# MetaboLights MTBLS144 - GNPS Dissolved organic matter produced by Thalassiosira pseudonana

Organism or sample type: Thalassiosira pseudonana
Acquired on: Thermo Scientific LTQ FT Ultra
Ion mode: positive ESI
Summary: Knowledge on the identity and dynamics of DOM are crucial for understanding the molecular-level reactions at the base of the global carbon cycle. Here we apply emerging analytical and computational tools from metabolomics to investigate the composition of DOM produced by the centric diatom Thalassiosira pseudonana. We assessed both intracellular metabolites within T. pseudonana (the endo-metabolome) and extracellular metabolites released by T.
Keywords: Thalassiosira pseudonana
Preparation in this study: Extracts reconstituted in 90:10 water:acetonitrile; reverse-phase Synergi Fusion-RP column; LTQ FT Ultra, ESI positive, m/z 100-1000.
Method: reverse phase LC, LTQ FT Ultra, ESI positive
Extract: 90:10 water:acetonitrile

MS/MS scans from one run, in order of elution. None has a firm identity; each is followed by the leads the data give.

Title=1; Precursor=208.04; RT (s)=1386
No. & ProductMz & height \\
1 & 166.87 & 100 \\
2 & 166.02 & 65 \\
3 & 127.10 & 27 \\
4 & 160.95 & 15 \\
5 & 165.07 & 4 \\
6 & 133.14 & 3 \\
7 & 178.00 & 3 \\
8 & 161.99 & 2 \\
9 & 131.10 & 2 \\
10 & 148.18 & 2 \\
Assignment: Likely inorganic or metal-containing ion. This scan alone may not settle the call.

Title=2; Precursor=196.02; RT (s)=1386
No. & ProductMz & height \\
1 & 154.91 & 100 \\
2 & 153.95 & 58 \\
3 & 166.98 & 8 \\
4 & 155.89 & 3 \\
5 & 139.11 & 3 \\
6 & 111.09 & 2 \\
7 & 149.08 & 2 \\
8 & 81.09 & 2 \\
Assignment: Likely inorganic or metal-containing ion.

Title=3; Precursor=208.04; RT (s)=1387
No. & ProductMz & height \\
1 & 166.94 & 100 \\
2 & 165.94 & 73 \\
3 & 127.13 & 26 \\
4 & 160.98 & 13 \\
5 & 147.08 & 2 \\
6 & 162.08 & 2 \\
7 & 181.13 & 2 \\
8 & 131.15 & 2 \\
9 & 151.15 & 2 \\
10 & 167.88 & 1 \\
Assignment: Likely inorganic or metal-containing ion.

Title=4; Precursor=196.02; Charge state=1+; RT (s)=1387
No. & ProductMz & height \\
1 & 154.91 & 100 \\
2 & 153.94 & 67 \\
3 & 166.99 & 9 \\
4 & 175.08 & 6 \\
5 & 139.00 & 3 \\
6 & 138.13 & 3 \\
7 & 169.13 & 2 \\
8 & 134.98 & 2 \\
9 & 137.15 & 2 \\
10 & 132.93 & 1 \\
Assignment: Likely inorganic or metal-containing ion.

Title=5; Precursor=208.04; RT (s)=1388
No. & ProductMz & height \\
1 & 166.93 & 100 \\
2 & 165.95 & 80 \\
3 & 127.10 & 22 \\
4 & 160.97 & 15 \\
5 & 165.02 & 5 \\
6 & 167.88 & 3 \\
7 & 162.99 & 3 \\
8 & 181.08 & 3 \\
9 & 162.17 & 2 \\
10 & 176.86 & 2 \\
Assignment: Likely inorganic or metal-containing ion. This scan alone may not settle the call.

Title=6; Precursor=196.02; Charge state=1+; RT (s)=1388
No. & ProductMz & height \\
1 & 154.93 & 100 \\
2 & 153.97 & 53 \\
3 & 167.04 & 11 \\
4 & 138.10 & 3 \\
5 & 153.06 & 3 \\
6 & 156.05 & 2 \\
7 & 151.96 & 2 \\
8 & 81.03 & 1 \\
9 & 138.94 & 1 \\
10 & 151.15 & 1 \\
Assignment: Likely inorganic or metal-containing ion.

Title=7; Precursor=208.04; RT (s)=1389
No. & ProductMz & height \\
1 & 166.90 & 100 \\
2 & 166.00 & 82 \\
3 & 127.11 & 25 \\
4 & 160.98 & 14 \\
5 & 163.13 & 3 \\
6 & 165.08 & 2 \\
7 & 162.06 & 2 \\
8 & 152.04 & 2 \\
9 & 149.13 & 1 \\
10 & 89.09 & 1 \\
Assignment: Likely inorganic or metal-containing ion. This scan alone may not settle the call.

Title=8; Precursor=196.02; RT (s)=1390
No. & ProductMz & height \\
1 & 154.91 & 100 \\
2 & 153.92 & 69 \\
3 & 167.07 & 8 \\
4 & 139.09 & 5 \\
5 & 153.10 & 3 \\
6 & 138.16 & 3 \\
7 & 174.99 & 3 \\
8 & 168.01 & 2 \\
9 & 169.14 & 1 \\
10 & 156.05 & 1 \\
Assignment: Likely inorganic or metal-containing ion. This scan alone may not settle the call.

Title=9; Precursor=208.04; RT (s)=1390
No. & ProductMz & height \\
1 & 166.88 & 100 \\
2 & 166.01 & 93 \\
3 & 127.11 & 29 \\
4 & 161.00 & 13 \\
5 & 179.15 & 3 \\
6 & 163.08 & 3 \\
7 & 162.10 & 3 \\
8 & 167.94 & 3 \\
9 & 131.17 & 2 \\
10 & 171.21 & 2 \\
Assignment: Likely inorganic or metal-containing ion. This scan alone may not settle the call.

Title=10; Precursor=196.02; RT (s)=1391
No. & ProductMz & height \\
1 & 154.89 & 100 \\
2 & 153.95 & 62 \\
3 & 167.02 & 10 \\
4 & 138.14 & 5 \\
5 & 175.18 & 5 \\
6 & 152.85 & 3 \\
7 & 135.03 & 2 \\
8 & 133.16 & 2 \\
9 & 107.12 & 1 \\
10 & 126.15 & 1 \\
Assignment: Likely inorganic or metal-containing ion. This scan alone may not settle the call.

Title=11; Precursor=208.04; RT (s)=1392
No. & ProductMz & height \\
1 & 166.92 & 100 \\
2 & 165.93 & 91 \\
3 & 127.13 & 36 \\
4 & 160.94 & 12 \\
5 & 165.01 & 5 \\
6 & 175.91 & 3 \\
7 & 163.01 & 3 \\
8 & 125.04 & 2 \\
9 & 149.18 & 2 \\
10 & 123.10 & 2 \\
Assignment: Likely inorganic or metal-containing ion.

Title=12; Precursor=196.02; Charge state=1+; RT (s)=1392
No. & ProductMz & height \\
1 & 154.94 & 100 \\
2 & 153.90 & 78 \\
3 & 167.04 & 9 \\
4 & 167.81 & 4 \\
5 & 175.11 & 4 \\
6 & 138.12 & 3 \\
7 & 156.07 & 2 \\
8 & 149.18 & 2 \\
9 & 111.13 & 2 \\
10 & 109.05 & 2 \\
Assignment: Likely inorganic or metal-containing ion.

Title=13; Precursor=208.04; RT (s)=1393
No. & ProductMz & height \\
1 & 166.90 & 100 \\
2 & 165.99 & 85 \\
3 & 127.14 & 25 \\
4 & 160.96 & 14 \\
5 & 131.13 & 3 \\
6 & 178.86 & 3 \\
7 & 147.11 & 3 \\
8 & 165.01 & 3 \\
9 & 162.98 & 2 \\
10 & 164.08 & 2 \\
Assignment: Likely inorganic or metal-containing ion. This scan alone may not settle the call.

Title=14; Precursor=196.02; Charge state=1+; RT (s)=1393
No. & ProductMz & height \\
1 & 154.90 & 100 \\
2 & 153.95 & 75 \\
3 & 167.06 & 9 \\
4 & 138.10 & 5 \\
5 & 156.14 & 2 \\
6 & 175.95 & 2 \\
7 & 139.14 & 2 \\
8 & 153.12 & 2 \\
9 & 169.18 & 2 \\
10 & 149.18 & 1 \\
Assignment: Likely inorganic or metal-containing ion. This scan alone may not settle the call.

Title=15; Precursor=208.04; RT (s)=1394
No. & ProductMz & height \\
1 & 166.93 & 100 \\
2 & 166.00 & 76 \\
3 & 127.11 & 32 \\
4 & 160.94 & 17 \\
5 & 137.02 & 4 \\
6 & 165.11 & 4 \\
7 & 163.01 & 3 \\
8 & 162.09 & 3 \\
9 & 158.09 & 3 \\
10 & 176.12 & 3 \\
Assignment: Likely inorganic or metal-containing ion. This scan alone may not settle the call.

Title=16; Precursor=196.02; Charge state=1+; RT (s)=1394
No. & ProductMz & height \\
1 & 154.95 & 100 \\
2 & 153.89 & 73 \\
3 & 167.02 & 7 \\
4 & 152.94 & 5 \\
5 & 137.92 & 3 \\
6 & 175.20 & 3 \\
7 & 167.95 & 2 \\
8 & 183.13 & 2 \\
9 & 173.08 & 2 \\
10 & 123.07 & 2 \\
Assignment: Likely inorganic or metal-containing ion.

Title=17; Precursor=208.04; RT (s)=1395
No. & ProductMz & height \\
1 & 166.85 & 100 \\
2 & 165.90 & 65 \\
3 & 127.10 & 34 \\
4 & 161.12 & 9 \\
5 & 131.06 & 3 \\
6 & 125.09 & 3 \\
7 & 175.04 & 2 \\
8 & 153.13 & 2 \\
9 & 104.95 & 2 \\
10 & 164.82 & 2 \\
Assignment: Likely inorganic or metal-containing ion. This scan alone may not settle the call.

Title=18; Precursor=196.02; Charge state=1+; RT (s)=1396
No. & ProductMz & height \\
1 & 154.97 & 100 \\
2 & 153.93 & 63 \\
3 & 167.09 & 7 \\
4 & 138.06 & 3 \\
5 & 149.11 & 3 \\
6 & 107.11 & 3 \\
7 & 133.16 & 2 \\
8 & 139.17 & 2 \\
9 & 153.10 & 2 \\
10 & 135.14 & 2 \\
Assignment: Likely inorganic or metal-containing ion. This scan alone may not settle the call.

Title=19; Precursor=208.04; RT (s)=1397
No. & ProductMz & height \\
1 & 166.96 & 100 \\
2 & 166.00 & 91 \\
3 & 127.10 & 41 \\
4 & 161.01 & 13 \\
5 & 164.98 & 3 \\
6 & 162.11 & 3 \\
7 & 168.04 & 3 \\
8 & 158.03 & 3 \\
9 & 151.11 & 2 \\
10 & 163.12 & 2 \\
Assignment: Likely inorganic or metal-containing ion. This scan alone may not settle the call.

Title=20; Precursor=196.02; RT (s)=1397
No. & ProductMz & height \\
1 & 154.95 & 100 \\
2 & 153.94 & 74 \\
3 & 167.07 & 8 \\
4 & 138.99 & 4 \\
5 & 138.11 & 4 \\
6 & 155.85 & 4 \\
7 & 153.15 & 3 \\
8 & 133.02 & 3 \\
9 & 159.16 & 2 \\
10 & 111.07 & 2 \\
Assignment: Likely inorganic or metal-containing ion. This scan alone may not settle the call.

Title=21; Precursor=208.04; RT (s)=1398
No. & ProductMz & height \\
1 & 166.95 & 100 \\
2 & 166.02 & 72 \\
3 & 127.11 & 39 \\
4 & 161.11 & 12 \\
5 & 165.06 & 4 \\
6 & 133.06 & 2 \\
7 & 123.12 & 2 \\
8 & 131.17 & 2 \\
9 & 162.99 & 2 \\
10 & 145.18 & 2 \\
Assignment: Likely inorganic or metal-containing ion. This scan alone may not settle the call.

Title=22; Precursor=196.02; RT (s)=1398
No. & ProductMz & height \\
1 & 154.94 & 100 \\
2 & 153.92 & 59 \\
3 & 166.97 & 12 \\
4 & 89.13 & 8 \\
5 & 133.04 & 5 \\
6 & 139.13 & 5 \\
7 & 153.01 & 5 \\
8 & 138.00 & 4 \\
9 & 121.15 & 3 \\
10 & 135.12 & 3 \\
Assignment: Likely inorganic or metal-containing ion. This scan alone may not settle the call.

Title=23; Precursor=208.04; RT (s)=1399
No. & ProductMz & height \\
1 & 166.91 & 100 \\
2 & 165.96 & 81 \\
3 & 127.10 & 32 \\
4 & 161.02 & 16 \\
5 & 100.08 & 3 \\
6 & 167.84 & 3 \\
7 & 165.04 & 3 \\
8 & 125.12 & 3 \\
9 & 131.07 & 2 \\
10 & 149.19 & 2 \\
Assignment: Likely inorganic or metal-containing ion. This scan alone may not settle the call.

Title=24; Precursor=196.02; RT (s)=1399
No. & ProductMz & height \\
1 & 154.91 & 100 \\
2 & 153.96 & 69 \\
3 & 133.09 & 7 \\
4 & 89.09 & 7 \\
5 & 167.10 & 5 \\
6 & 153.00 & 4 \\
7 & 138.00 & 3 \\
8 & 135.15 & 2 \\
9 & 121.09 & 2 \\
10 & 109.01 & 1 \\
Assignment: Likely inorganic or metal-containing ion. This scan alone may not settle the call.

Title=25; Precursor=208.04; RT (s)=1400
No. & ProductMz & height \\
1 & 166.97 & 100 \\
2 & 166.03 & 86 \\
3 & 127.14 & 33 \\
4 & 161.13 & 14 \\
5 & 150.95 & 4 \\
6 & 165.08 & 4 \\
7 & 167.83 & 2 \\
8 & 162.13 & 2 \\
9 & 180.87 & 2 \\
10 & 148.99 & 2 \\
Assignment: Likely inorganic or metal-containing ion. This scan alone may not settle the call.

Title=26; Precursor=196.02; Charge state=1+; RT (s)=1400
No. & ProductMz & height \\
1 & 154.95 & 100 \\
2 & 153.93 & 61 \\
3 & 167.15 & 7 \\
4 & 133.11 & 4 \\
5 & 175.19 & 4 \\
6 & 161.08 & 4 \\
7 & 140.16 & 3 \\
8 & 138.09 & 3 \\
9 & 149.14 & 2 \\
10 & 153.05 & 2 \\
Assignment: Likely inorganic or metal-containing ion.

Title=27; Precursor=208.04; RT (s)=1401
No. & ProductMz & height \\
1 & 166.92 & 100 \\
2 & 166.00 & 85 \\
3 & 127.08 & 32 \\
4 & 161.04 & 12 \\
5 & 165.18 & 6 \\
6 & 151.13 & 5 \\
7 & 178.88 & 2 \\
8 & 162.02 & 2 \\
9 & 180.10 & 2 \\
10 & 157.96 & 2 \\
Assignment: Likely inorganic or metal-containing ion. This scan alone may not settle the call.

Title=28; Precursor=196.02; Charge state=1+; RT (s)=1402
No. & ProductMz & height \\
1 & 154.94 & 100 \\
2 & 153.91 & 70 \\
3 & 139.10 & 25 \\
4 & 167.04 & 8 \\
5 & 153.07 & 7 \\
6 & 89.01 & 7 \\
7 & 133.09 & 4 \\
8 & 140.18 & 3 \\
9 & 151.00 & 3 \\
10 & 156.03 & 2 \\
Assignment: Likely inorganic or metal-containing ion.

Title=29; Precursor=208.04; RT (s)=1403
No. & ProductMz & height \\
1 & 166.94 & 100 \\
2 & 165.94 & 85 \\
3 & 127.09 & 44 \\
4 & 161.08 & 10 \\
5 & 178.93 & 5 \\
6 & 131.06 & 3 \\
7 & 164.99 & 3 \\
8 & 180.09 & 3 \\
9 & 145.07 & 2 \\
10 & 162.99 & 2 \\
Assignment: Likely inorganic or metal-containing ion. This scan alone may not settle the call.

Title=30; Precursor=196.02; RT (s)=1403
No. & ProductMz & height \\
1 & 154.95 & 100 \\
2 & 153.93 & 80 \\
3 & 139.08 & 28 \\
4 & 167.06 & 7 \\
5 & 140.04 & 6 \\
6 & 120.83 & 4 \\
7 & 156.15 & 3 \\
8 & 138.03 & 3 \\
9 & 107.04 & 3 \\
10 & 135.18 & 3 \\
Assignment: Likely inorganic or metal-containing ion. This scan alone may not settle the call.

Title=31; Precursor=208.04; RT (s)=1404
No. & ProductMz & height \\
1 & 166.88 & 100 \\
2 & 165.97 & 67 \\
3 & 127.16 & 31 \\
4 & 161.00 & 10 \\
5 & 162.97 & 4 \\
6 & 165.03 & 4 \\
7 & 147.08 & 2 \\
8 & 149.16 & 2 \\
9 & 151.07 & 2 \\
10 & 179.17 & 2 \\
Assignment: Likely inorganic or metal-containing ion.

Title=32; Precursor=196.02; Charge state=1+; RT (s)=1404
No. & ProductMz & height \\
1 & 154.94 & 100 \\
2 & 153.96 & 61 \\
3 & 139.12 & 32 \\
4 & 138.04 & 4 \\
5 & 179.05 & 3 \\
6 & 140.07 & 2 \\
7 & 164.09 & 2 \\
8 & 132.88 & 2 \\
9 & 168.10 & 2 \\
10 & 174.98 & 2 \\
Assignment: Likely inorganic or metal-containing ion. This scan alone may not settle the call.

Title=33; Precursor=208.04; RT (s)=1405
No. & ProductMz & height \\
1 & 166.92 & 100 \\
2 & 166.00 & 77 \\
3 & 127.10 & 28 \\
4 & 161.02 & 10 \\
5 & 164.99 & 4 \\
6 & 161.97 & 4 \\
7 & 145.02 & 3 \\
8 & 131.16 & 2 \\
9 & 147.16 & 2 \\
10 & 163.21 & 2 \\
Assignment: Likely inorganic or metal-containing ion. This scan alone may not settle the call.

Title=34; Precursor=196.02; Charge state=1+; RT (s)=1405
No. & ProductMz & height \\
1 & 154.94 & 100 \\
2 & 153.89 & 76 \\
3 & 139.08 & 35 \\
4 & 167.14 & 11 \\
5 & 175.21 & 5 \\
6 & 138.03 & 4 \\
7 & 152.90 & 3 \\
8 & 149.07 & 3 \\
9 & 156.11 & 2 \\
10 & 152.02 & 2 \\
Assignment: Likely inorganic or metal-containing ion. This scan alone may not settle the call.
